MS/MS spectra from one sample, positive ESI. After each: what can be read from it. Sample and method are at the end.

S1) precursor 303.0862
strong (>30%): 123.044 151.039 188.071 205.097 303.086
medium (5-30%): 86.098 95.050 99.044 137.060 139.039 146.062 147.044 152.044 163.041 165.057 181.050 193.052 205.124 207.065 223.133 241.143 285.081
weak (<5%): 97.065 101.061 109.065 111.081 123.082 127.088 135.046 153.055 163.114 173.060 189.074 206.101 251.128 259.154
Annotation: C16H15O6+; most likely C16H14O6 as [M+H]+. No structure assigned. Elutes at 2.0 min.

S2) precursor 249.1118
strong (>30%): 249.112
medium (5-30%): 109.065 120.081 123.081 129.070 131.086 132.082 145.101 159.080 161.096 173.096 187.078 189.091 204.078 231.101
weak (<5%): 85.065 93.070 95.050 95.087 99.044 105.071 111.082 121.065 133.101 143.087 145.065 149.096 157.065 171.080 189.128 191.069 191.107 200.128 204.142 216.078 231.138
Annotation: Precursor loses H2O to 231.101, C2H4O2 to 189.091. By mass alone: 149.096 C10H13O+, 145.101 C11H13+, 133.101 C10H13+, 131.086 C10H11+, 129.070 C10H9+, 121.065 C8H9O+, 120.081 C8H10N+, 109.065 C7H9O+, 99.044 C5H7O2+, 95.050 C6H7O+, 93.070 C7H9+, 85.065 C5H9O+. Elutes at 2.1 min.

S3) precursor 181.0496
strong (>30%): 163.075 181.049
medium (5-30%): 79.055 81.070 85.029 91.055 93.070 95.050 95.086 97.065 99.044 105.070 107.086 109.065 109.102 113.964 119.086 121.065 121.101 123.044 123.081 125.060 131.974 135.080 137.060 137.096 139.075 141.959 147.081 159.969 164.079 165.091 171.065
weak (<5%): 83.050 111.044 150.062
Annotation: The ion is C9H9O4+. Possibly formed in the source. Much of the strong signal is not assigned to this ion. Elutes at 2.1 min.

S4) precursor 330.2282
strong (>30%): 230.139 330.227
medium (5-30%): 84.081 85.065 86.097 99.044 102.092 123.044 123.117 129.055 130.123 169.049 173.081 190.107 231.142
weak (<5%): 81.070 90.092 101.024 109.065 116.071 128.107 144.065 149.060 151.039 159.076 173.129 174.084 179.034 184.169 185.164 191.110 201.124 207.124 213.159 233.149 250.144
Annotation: Tentative composition C17H32NO5+. This scan alone may not settle the call. Confidence 0.76. Elutes at 2.0 min.
Peak formulas, by exact mass: 84.081 C5H10N+; 85.065 C5H9O+; 86.097 C5H12N+; 99.044 C5H7O2+; 101.024 C4H5O3+; 102.092 C5H12NO+; 123.044 C7H7O2+; 123.117 C9H15+; 129.055 C6H9O3+; 130.123 C7H16NO+; 169.049 C8H9O4+; 173.081 C8H13O4+; 184.169 C11H22NO+; 190.107 C8H16NO4+; 230.139 C11H20NO4+; 330.227 precursor
Structure candidates for C17H31NO5 [M+H]+, most likely first: CCOC(=O)CCC(=O)OC1CC(C)(C)N(CCO)C(C)(C)C1 (in silico) (14%); other (86%)

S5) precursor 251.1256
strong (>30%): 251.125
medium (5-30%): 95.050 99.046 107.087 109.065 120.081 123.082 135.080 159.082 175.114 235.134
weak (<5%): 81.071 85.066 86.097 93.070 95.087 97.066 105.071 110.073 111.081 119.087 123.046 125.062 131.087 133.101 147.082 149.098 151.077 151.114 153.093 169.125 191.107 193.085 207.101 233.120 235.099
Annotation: By mass alone: 120.081 C8H10N+, 111.081 C7H11O+, 109.065 C7H9O+, 95.050 C6H7O+, 93.070 C7H9+, 86.097 C5H12N+. Elutes at 2.0 min.

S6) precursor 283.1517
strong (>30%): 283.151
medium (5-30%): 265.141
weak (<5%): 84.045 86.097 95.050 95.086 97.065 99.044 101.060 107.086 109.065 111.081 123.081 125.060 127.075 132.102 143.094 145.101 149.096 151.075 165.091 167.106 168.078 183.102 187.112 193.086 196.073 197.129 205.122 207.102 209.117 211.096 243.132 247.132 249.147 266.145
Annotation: C13H24NaO5+; most likely C13H24O5 as [M+Na]+. No structure assigned. Confidence 0.82. Elutes at 2.0 min.
Peak formulas, by exact mass: 95.050 C6H7O+; 97.065 C6H9O+; 99.044 C5H7O2+; 109.065 C7H9O+; 149.096 C10H13O+; 165.091 C10H13O2+; 183.102 C10H15O3+; 205.122 C13H17O2+ (loss of H7NaO3); 209.117 C12H17O3+ (loss of CH7NaO2); 265.141 C13H22NaO4+ (loss of H2O); 283.151 precursor

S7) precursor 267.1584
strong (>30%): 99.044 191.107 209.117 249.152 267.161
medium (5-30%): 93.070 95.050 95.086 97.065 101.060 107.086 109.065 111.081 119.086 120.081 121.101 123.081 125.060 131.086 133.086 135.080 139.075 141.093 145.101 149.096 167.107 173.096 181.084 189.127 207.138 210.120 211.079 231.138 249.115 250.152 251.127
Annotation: Precursor loses 2 H2O to 231.138, C2H4O2 to 207.138. By mass alone: 149.096 C10H13O+, 145.101 C11H13+, 133.086 C6H13O3+, 131.086 C10H11+, 125.060 C7H9O2+, 120.081 C8H10N+, 119.086 C9H11+, 111.081 C7H11O+, 109.065 C7H9O+, 107.086 C8H11+, 101.060 C5H9O2+, 99.044 C5H7O2+, 97.065 C6H9O+, 95.086 C7H11+, 95.050 C6H7O+, 93.070 C7H9+. Elutes at 2.0 min.

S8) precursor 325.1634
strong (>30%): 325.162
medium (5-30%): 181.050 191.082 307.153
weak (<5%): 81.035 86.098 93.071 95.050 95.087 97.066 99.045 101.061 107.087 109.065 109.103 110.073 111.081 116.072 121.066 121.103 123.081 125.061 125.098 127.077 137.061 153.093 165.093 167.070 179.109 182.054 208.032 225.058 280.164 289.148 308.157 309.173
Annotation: Tentative composition C15H26NaO6+. This scan alone may not settle the call. Elutes at 2.1 min.

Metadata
Organism or sample type: Homo sapiens
Instrument: Q Exactive
Preparation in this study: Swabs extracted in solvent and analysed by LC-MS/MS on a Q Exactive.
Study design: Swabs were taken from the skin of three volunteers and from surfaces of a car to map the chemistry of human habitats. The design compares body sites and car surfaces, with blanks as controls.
Material: skin swab
Data set: MS Group 3 through 3
Tags: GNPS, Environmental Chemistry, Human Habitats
